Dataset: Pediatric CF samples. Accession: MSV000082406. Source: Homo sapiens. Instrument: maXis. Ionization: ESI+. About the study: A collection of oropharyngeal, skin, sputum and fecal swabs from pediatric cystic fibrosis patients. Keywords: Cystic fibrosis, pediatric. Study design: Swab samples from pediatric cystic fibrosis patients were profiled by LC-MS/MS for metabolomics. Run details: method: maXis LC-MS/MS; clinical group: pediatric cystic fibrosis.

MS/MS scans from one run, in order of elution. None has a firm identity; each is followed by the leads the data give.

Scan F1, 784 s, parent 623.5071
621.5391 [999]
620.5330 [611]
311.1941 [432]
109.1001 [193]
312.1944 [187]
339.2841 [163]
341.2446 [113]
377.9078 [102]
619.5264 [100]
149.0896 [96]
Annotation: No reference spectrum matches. No confident formula. Small ions: 109.1001 C8H13+.

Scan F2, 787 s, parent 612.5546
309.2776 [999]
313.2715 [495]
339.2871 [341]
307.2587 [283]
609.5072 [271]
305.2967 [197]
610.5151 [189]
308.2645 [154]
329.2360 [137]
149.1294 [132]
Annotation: C37H74NO5+; most likely C37H70O5 as [M+NH4]+. No structure assigned.

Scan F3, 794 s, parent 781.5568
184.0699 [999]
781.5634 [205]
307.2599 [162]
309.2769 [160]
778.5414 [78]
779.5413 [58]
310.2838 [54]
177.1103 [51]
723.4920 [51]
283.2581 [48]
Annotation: Best ion formula, uncertain: C44H79NO8P+. The selected precursor is its M+1 isotope peak.

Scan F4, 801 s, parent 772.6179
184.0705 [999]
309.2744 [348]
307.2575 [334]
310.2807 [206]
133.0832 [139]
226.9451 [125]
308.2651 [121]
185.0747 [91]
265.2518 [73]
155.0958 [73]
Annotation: Best ion formula, uncertain: C44H87NO7P+.

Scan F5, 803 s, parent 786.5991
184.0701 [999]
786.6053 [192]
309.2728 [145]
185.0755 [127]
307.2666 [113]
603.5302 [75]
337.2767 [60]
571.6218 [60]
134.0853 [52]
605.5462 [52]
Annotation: Ion formula C44H85NO8P+; adduct and structure open.

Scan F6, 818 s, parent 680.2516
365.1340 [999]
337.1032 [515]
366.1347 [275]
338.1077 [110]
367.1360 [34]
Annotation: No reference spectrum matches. Formula candidates: C30H43NNaO15+, score 0.09.
